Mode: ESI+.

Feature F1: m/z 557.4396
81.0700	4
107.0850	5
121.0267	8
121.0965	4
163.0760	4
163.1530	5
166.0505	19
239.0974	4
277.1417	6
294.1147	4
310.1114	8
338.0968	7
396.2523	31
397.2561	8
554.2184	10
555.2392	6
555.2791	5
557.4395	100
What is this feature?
Fragments with one fitting formula: 121.0965 C4H13N2O2+, 107.0850 C8H11+, 81.0700 C6H9+. RT = 11.5 min

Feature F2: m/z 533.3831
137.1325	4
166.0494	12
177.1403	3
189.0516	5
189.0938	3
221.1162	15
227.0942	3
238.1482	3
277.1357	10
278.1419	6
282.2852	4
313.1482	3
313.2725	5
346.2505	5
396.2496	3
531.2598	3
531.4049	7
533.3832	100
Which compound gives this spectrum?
Fragments with one fitting formula: 137.1325 C10H17+. RT = 11.4 min

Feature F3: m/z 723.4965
81.0705	12	C6H9+
107.0878	8
121.1017	15	C9H13+
123.1179	17
149.1305	10
183.0431	7	C12H7O2+
217.1224	11	C14H17O2+
268.1085	7
269.1375	7	C14H21O5+
319.2551	7
333.2084	7
337.2701	11
597.4861	100
598.4919	54
599.5006	28	C39H67O4+
600.4998	9
720.4827	8
721.4717	8
What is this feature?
C41H72O8P+; most likely C41H71O8P as [M+H]+. No structure assigned. Likely class: Glycerophospholipids. Confidence 0.79. RT = 11.4 min.
Chance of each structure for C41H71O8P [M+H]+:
CCC=CCC=CCC=CCCCCCCCC(=O)OC(COC(=O)CCCCCCCC=CCC=CCCCCC)COP(=O)(O)OCC 0.14
CCC=CCC=CCC=CCCCCCCCCCC(=O)OC(COC(=O)CCCCCCCC=CCC=CCCC)COP(=O)(O)OCC 0.09
CCC=CCC=CCC=CCC=CCCCCCCCCC(=O)OC(COC(=O)CCCCCCCC=CCCCC)COP(=O)(O)OCC 0.08
CCC=CCC=CCC=CCC=CCCCCC(=O)OC(COC(=O)CCCCCCCC=CCCCCCCCC)COP(=O)(O)OCC 0.07
CCC=CCC=CCC=CCCCCCC(=O)OC(COC(=O)CCCCCCCCCC=CCC=CCCCCC)COP(=O)(O)OCC 0.06
something else 0.56

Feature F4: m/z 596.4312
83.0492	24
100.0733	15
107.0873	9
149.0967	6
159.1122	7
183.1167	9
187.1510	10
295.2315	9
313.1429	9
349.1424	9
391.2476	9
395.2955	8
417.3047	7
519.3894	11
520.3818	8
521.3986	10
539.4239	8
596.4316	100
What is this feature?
Best ion formula, uncertain: C37H58NO5+. RT = 11.4 min

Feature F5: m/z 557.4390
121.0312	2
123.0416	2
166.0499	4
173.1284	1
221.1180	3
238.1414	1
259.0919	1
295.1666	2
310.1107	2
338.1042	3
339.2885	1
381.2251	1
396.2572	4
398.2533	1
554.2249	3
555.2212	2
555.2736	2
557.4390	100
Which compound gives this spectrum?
Fragments with one fitting formula: 173.1284 C8H17N2O2+. RT = 11.5 min

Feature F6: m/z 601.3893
135.1166	3
161.1392	5
243.1732	4	C17H23O+
269.1168	3
283.1003	6
297.1122	5	C18H17O4+
313.1382	6
325.1446	17	C20H21O4+
326.1480	5
339.1575	13	C21H23O4+
345.2387	11
353.2100	7	C23H29O3+
381.2070	100	C24H29O4+
382.2097	23
383.2128	5
598.4368	10
599.4977	3
601.3884	48	C39H53O5+ (precursor)
What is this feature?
Best ion formula, uncertain: C39H53O5+. Confidence 0.53. RT = 11.3 min

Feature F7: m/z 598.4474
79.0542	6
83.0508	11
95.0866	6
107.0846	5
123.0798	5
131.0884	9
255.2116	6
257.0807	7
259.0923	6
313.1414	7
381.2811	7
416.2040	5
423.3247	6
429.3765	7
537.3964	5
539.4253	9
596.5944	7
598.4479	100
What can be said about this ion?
Best ion formula, uncertain: C37H60NO5+. RT = 11.5 min

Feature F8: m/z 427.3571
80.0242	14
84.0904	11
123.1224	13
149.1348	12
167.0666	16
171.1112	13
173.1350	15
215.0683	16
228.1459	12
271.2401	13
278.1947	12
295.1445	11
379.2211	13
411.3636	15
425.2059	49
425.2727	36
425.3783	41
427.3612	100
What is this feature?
Fragments with one fitting formula: 80.0242 C3H2N3+. RT = 11.3 min

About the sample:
Source: Citrus sinensis
Acquired on: maXis 4G
Preparation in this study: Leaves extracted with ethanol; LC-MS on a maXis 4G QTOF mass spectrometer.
Method: maXis 4G LC-MS
Extract: ethanol
Material: leaf
Title: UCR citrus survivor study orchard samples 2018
